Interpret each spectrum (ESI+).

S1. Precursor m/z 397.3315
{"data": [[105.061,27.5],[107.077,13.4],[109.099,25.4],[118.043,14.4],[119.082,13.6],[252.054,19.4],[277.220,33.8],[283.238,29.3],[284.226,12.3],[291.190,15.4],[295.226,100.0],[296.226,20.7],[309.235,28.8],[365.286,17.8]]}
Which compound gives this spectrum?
Assigned ions: 295.226 C18H31O3+, 283.238 C21H31+. Best ion formula, uncertain: C24H45O4+. It comes off at 28.8 min.

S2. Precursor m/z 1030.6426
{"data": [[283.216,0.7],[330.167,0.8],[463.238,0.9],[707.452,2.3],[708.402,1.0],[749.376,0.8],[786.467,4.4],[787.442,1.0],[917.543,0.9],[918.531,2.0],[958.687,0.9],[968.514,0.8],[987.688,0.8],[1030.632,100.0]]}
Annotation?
[M+Na]+ of C51H89N7O13; a weak lead is CC(C)CCCCCCCCC1CC(=O)NC(CCC(=O)O)C(=O)NC(CC(C)C)C(=O)NC(CC(C)C)C(=O)NC(C(C)C)C(=O)NC(CC(=O)O)C(=O)NC(CC(C)C)C(=O)NC(C(C)C)C(=O)O1 or something close to it. This ion alone may not settle the call. Confidence 0.50. It comes off at 30.0 min.

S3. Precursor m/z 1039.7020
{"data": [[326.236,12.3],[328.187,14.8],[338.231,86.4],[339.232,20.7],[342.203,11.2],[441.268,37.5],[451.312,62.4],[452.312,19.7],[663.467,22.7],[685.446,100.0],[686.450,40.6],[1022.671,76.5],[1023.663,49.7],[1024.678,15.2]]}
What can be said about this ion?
Main product ions: 1023.663 C51H91N8O13+, 1022.671 C52H92N7O13+. [M+NH4]+ of C52H91N7O13; probably Surfactin B, CC(C)CCCCCCCCC1CC(=O)NC(CCC(=O)O)C(=O)NC(CC(C)C)C(=O)NC(CC(C)C)C(=O)NC(C(C)C)C(=O)NC(CC(=O)O)C(=O)NC(CC(C)C)C(=O)NC(CC(C)C)C(=O)O1 or a near isomer. Likely class: Peptidomimetics. Confidence 0.82. It comes off at 28.7 min.
Chance of each structure for C52H91N7O13 [M+NH4]+: 20% Surfactin B, CC(C)CCCCCCCCC1CC(=O)NC(CCC(=O)O)C(=O)NC(CC(C)C)C(=O)NC(CC(C)C)C(=O)NC(C(C)C)C(=O)NC(CC(=O)O)C(=O)NC(CC(C)C)C(=O)NC(CC(C)C)C(=O)O1; 10% Surfactin, CCCCCCCCCCCC1CC(=O)NC(CCC(=O)O)C(=O)NC(CC(C)C)C(=O)NC(CC(C)C)C(=O)NC(C(C)C)C(=O)NC(CC(=O)O)C(=O)NC(CC(C)C)C(=O)NC(CC(C)C)C(=O)O1; 8% CCC(C)C1NC(=O)C(CC(C)C)NC(=O)C(CC(=O)O)NC(=O)C(C(C)C)NC(=O)C(CC(C)C)NC(=O)C(CC(C)C)NC(=O)C(CCC(=O)O)NC(=O)CC(CCCCCCCCC(C)C)OC1=O; 4% CCC(C)CCCCCCCC1CC(=O)NC(CCC(=O)O)C(=O)NC(CC(C)C)C(=O)NC(CC(C)C)C(=O)NC(C(C)C)C(=O)NC(CC(=O)O)C(=O)NC(CC(C)C)C(=O)NC(CC(C)C)C(=O)O1; 4% CC(C)CCCCCCCCCC1CC(=O)NC(CC(=O)O)C(=O)NC(CC(C)C)C(=O)NC(CC(C)C)C(=O)NC(C(C)C)C(=O)NC(C(C)C)C(=O)NC(CCC(=O)O)C(=O)NC(CC(C)C)C(=O)O1; 54% not listed

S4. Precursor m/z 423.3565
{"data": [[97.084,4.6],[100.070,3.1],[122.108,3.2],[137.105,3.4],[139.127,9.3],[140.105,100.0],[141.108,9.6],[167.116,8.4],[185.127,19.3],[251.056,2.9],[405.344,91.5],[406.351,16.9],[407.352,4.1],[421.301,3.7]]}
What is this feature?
Main product ions: 405.344 C25H45N2O2+, 185.127 C9H17N2O2+, 167.116 C9H15N2O+, 140.105 C8H14NO+. Best ion formula, uncertain: C25H47N2O3+. Confidence 0.56. It comes off at 29.6 min.

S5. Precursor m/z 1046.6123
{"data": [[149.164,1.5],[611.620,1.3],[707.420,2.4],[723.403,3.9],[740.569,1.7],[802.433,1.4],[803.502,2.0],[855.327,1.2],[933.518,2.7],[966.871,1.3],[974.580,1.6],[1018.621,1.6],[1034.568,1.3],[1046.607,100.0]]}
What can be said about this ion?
Best ion formula, uncertain: C51H89KN7O13+. This ion alone may not settle the call. Confidence 0.65. It comes off at 28.9 min.

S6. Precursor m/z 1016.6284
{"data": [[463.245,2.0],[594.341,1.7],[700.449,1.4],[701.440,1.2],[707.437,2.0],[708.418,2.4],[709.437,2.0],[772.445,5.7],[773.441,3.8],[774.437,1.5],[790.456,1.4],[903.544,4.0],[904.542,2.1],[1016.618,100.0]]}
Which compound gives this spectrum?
Best ion formula, uncertain: C50H87N7NaO13+. Confidence 0.61. It comes off at 29.2 min.

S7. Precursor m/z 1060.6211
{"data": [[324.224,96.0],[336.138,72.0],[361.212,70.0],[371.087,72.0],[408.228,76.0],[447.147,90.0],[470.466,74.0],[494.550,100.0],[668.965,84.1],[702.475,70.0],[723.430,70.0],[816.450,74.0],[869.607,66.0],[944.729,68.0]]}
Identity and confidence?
[M+K]+ of C52H91N7O13; a weak lead is Surfactin B, CC(C)CCCCCCCCC1CC(=O)NC(CCC(=O)O)C(=O)NC(CC(C)C)C(=O)NC(CC(C)C)C(=O)NC(C(C)C)C(=O)NC(CC(=O)O)C(=O)NC(CC(C)C)C(=O)NC(CC(C)C)C(=O)O1 or something close to it. This ion alone may not settle the call. Confidence 0.54. It comes off at 30.0 min.

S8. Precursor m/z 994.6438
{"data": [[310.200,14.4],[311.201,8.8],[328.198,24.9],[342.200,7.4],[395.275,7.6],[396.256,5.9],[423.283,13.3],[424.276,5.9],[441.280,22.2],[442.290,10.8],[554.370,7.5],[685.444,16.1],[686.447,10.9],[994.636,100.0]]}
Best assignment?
C50H88N7O13+; most likely C50H87N7O13 as [M+H]+. No structure assigned. Confidence 0.77. It comes off at 29.2 min.

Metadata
Organism or sample type: Bacillus velezensis
Acquired on: micrOTOF-Q II
Preparation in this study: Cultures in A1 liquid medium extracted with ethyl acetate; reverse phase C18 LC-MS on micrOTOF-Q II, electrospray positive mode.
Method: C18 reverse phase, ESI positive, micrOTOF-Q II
Extract: ethyl acetate
Medium: A1 liquid medium
Material: bacterial culture extract
Insecticidal activity class: C
Dataset: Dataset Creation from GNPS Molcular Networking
Tags: Marine, Bacteria
